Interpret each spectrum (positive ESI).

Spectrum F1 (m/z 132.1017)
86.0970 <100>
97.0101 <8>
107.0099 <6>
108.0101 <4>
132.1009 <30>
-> Tentatively Leucine, CC(C)CC(N)C(=O)O or a related isomer (C6H13NO2, [M+H]+). tR 448 s.
Fragment ions: m/z 86.0970 C5H12N+ | m/z 132.1009 C6H14NO2+ precursor
Structure candidates for C6H13NO2 [M+H]+, most likely first: 0.51 Leucine, CC(C)CC(N)C(=O)O | 0.07 Isoleucine, CCC(C)C(N)C(=O)O | 0.42 not listed

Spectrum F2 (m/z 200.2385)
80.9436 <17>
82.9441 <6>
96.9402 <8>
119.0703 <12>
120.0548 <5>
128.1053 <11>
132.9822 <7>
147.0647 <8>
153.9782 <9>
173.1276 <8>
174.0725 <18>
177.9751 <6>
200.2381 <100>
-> Best ion formula, uncertain: C13H30N+. A better scan would help confirm this. tR 403 s.

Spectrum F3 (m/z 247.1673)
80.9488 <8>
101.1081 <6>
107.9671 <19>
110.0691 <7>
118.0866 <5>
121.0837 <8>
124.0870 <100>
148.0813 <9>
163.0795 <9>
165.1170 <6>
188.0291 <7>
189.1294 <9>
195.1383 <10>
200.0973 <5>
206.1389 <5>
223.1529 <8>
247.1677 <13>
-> Ion formula C12H19N6+; adduct and structure open. A better scan would help confirm this. tR 439 s.
Fragment ions: m/z 101.1081 C5H13N2+ | m/z 124.0870 C6H10N3+ | m/z 206.1389 C10H16N5+ | m/z 247.1677 C12H19N6+ precursor

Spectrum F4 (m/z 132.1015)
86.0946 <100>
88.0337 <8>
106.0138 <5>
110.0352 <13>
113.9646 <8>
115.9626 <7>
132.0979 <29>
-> Best ion formula, uncertain: C6H14NO2+. A better scan would help confirm this. tR 385 s.

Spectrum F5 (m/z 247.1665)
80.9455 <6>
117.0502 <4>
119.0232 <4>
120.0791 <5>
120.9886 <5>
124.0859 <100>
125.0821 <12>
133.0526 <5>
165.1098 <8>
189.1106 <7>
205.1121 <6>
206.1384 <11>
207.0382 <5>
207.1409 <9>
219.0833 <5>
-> Ion formula C12H19N6+; adduct and structure open. A better scan would help confirm this. tR 474 s.

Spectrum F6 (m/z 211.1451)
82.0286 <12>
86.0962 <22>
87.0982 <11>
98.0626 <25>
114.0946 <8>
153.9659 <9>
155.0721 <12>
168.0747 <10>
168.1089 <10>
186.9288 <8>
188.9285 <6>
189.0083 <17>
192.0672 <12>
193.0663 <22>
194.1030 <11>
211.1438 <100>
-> Ion formula C11H19N2O2+; adduct and structure open. A better scan would help confirm this. tR 363 s.

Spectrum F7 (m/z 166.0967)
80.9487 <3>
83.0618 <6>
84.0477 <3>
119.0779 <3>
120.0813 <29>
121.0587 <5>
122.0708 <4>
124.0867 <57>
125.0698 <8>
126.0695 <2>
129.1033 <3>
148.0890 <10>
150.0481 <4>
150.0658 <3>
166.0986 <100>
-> Precursor loses C2H2O to 124.0867. Fragments with one fitting formula: 129.1033 C6H13N2O+, 122.0708 C6H8N3+, 120.0813 C8H10N+. Often a marker: 120.0813 (phenylalanine immonium); isomers are possible. tR 463 s.

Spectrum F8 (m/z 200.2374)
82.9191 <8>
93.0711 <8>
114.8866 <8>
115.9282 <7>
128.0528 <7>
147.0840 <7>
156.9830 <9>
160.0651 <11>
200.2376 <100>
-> Best ion formula, uncertain: C13H30N+. tR 446 s.

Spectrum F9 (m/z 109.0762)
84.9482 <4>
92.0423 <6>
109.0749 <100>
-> Best ion formula, uncertain: C6H9N2+. A better scan would help confirm this. tR 475 s.

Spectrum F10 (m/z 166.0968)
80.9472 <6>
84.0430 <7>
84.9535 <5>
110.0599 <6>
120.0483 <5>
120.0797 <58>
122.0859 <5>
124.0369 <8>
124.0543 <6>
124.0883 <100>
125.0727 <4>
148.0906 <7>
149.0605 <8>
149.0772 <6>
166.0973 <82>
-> Best ion formula, uncertain: C8H12N3O+. A better scan would help confirm this. tR 431 s.

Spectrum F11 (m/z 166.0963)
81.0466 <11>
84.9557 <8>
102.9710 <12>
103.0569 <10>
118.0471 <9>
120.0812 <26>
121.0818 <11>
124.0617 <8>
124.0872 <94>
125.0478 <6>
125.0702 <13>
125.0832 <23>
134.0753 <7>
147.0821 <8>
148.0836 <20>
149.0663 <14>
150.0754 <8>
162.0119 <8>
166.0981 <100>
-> Fragments with one fitting formula: 120.0812 C8H10N+. Often a marker: 120.0812 (phenylalanine immonium); isomers are possible. Tentative formulas, best first: C6H13N3NaO+ (score 0.11, explains 35%). tR 399 s.

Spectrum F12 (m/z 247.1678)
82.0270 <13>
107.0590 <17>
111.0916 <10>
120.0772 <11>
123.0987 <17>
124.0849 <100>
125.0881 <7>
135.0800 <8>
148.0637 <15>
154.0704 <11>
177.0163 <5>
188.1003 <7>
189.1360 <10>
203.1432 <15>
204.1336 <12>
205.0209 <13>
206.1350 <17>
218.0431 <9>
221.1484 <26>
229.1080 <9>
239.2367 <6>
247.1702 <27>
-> Best ion formula, uncertain: C12H19N6+. A better scan would help confirm this. Some main peaks are unassigned, so the spectrum may be mixed. tR 382 s.

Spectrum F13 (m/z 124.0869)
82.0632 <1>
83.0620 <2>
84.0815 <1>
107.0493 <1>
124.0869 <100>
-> Ion formula C6H10N3+; adduct and structure open. A better scan would help confirm this. tR 413 s.

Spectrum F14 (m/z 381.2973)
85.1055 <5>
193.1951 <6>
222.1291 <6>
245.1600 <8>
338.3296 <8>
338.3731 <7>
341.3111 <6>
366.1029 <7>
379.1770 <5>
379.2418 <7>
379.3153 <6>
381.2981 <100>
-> Ion formula C21H42NaO4+; adduct and structure open. This ion alone may not settle the call. tR 432 s.

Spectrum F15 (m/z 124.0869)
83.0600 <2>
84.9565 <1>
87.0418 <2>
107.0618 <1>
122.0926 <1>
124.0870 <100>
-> Ion formula C6H10N3+; adduct and structure open. tR 364 s.

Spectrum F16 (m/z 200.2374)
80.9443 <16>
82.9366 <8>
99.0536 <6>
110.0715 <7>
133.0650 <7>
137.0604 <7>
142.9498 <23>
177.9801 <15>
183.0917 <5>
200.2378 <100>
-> Best ion formula, uncertain: C13H30N+. tR 374 s.

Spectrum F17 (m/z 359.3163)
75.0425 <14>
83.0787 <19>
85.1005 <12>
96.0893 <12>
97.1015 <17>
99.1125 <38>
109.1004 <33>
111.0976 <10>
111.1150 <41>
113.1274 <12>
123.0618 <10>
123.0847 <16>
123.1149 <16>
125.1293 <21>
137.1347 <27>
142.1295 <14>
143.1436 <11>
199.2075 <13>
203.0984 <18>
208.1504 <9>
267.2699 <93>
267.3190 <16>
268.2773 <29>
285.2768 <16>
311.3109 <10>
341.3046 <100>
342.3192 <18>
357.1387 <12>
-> C21H43O4+; most likely C21H42O4 as [M+H]+. No structure assigned. tR 432 s.

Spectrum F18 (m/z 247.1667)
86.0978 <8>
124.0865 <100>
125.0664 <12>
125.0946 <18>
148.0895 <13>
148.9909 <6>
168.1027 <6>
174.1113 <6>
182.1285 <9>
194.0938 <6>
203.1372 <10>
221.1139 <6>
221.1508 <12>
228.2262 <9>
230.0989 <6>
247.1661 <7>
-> Ion formula C12H19N6+; adduct and structure open. A better scan would help confirm this. tR 407 s.
Fragment ions: m/z 124.0865 C6H10N3+ | m/z 221.1508 C10H17N6+ | m/z 247.1661 C12H19N6+ precursor

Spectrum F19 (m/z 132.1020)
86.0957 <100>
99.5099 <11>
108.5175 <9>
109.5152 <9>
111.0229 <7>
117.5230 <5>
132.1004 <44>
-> C6H14NO2+; most likely C6H13NO2 as [M+H]+. No structure assigned. tR 448 s.
Fragment ions: m/z 86.0957 C5H12N+ | m/z 132.1004 C6H14NO2+ precursor
Structure candidates for C6H13NO2 [M+H]+, most likely first: 0.49 Leucine, CC(C)CC(N)C(=O)O | 0.05 Isoleucine, CCC(C)C(N)C(=O)O | 0.46 not listed

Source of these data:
Organism: Escherichia coli
Acquired on: maXis 4G
Study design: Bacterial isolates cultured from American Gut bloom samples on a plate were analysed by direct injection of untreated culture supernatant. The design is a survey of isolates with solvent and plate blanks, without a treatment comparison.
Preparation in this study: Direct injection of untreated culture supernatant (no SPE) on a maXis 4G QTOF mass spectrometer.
Extract: untreated, no SPE
Setting: American Gut bloom isolates
Method: direct injection, maXis 4G
Material: culture supernatant
Data set: AMG Bloom Attack untreated supernatant
MassIVE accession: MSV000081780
